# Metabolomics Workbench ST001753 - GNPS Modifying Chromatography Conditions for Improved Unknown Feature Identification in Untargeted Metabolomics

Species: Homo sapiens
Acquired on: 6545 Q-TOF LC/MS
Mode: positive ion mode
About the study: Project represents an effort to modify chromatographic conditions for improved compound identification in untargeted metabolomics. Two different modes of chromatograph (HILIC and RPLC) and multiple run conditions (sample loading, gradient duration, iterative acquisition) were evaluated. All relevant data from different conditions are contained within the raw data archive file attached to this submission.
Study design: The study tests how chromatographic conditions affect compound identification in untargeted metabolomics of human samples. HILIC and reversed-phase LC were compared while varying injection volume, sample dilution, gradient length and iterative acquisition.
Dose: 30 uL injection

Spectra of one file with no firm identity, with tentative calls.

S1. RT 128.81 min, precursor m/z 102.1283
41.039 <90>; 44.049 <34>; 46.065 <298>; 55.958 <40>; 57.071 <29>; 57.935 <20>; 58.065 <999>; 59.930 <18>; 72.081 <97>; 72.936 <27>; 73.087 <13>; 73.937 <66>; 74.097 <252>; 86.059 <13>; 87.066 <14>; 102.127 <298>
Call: Likely Triethylamine, CCN(CC)CC (C6H15N, [M+H]+). (p = 0.80).
Peaks:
m/z 41.039 C3H5+
m/z 46.065 C2H8N+
m/z 58.065 C3H8N+
m/z 72.081 C4H10N+
m/z 74.097 C4H12N+
m/z 102.127 C6H16N+ (precursor)
Candidates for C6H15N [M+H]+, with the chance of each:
Triethylamine, CCN(CC)CC 0.80
something else 0.20

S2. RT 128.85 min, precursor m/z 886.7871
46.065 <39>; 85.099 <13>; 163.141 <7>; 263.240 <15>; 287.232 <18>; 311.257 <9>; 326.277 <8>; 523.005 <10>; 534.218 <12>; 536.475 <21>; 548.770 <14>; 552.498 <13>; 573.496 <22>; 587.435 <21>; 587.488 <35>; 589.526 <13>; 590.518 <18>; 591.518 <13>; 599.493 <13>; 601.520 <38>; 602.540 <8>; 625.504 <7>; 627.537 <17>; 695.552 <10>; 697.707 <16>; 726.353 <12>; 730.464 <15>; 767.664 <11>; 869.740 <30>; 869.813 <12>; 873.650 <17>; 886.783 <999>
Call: Composition C56H104NO6+; not identified further.

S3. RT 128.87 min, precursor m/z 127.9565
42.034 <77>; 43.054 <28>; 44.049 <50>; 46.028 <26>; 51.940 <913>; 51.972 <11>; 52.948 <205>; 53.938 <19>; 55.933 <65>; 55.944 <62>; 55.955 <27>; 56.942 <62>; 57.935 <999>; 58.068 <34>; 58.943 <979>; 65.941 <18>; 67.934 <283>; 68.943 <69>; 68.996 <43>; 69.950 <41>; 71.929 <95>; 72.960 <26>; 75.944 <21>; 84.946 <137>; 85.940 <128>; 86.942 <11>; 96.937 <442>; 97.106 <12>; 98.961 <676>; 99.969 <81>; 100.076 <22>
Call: Likely inorganic or metal-containing ion. (p = 0.80)

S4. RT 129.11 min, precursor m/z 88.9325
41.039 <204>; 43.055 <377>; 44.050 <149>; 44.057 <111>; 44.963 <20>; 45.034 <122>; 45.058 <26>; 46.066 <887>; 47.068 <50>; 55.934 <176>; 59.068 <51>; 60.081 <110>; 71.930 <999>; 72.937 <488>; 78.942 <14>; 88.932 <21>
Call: Reads as iron adduct ion (FeHO2+). (p = 0.97)

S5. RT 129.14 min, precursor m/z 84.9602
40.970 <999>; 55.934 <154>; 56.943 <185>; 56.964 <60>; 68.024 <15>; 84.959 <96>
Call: Likely inorganic or metal-containing ion. (p = 0.80)

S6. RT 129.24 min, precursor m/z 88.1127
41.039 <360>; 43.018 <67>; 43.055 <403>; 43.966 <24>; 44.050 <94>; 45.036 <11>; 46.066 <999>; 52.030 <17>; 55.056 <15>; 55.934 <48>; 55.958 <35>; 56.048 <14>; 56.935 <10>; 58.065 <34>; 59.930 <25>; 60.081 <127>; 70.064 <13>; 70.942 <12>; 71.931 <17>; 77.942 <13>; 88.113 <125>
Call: Ion C5H14N+, likely [M+H]+ of C5H13N; structure open. (p = 0.89).
Peaks:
m/z 41.039 C3H5+
m/z 43.055 C3H7+
m/z 44.050 C2H6N+
m/z 46.066 C2H8N+
m/z 60.081 C3H10N+
m/z 88.113 C5H14N+ (precursor)
Candidates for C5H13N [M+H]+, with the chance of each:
N-ethylpropan-1-amine, CCCNCC 0.16
N,N-dimethylpropan-1-amine, CCCN(C)C 0.08
N-ethylpropan-2-amine, CCNC(C)C 0.04
methanidyl-methyl-propan-2-ylazanium, [CH2-][NH+](C)C(C)C 0.03
something else 0.69

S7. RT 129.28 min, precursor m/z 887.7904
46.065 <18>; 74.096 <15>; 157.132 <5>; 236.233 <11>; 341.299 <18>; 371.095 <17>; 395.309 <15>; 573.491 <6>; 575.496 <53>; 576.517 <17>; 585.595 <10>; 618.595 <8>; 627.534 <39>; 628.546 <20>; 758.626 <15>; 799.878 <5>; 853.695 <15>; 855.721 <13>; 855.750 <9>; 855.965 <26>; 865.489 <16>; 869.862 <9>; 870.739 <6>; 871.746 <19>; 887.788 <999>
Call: Low-mass fragments fit 74.096 C4H12N+, 46.065 C2H8N+. Formula: undetermined. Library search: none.

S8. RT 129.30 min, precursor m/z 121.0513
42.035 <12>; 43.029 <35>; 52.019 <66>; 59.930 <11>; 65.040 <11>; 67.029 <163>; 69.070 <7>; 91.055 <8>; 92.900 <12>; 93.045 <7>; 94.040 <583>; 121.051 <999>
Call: Likely Purine, c1ncc2nc[nH]c2n1 (C5H4N4, [M+H]+). (p = 0.86).
Peaks:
m/z 52.019 C3H2N+
m/z 67.029 C3H3N2+
m/z 94.040 C4H4N3+
m/z 121.051 C5H5N4+ (precursor)
Candidates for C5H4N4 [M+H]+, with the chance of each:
Purine, c1ncc2nc[nH]c2n1 0.86
something else 0.14

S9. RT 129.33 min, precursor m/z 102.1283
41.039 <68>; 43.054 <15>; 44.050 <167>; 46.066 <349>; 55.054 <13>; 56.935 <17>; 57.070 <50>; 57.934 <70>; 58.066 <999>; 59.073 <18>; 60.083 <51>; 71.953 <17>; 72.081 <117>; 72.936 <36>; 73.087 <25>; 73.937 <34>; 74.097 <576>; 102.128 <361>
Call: Likely Triethylamine, CCN(CC)CC (C6H15N, [M+H]+). (p = 0.80).
Peaks:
m/z 41.039 C3H5+
m/z 44.050 C2H6N+
m/z 46.066 C2H8N+
m/z 57.070 C4H9+
m/z 58.066 C3H8N+
m/z 72.081 C4H10N+
m/z 74.097 C4H12N+
m/z 102.128 C6H16N+ (precursor)
Candidates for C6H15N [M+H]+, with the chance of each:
Triethylamine, CCN(CC)CC 0.80
something else 0.20

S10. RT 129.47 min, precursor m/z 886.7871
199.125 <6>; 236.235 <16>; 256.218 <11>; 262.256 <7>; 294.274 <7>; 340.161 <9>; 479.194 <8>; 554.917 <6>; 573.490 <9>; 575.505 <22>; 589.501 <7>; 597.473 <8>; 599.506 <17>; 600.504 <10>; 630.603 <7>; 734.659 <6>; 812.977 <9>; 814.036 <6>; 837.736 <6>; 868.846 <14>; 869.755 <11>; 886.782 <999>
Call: Ion formula probably C56H104NO6+.

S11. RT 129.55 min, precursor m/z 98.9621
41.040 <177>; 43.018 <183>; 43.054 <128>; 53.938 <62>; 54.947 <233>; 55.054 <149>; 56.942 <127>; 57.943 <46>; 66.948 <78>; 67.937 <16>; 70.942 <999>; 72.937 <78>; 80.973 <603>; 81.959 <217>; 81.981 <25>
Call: Formula: undetermined. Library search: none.

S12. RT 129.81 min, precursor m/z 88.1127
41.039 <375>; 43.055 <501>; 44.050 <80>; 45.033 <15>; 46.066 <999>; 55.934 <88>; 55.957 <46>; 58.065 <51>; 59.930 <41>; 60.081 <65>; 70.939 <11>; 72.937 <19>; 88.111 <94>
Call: Ion C5H14N+, likely [M+H]+ of C5H13N; structure open. (p = 0.89).
Peaks:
m/z 41.039 C3H5+
m/z 43.055 C3H7+
m/z 44.050 C2H6N+
m/z 46.066 C2H8N+
m/z 58.065 C3H8N+
m/z 60.081 C3H10N+
m/z 88.111 C5H14N+ (precursor)
Candidates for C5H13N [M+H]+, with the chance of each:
N-ethylpropan-1-amine, CCCNCC 0.16
N,N-dimethylpropan-1-amine, CCCN(C)C 0.08
N-ethylpropan-2-amine, CCNC(C)C 0.04
methanidyl-methyl-propan-2-ylazanium, [CH2-][NH+](C)C(C)C 0.03
something else 0.69

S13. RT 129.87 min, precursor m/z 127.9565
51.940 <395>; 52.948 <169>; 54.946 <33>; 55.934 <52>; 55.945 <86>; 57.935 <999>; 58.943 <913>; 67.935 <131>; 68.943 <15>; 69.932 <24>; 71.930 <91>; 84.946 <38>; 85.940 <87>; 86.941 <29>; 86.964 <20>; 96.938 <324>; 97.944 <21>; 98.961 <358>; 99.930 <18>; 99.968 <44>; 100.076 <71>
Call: Likely inorganic or metal-containing ion. (p = 0.80)

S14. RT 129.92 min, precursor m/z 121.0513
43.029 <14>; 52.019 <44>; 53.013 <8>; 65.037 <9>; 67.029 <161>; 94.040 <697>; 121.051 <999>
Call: Likely Purine, c1ncc2nc[nH]c2n1 (C5H4N4, [M+H]+). (p = 0.86).
Peaks:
m/z 52.019 C3H2N+
m/z 67.029 C3H3N2+
m/z 94.040 C4H4N3+
m/z 121.051 C5H5N4+ (precursor)
Candidates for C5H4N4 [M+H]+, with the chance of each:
Purine, c1ncc2nc[nH]c2n1 0.86
something else 0.14

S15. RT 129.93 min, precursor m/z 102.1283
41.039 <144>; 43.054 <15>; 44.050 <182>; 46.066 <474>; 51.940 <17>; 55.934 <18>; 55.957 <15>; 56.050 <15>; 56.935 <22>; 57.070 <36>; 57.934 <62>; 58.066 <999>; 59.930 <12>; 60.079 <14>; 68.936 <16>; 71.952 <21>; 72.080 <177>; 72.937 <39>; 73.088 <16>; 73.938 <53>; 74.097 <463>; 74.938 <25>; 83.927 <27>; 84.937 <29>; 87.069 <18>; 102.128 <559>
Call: Likely Triethylamine, CCN(CC)CC (C6H15N, [M+H]+). Class: Organonitrogen compounds. (p = 0.80).
Peaks:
m/z 41.039 C3H5+
m/z 44.050 C2H6N+
m/z 46.066 C2H8N+
m/z 58.066 C3H8N+
m/z 72.080 C4H10N+
m/z 74.097 C4H12N+
m/z 102.128 C6H16N+ (precursor)
Candidates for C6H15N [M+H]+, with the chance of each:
Triethylamine, CCN(CC)CC 0.80
something else 0.20

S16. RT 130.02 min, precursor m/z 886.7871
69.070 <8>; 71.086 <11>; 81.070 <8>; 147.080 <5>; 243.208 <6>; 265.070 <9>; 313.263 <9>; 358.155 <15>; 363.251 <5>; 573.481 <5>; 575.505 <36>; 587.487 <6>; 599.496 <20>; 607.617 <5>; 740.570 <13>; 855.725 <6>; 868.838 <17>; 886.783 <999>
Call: Ion formula probably C56H104NO6+.
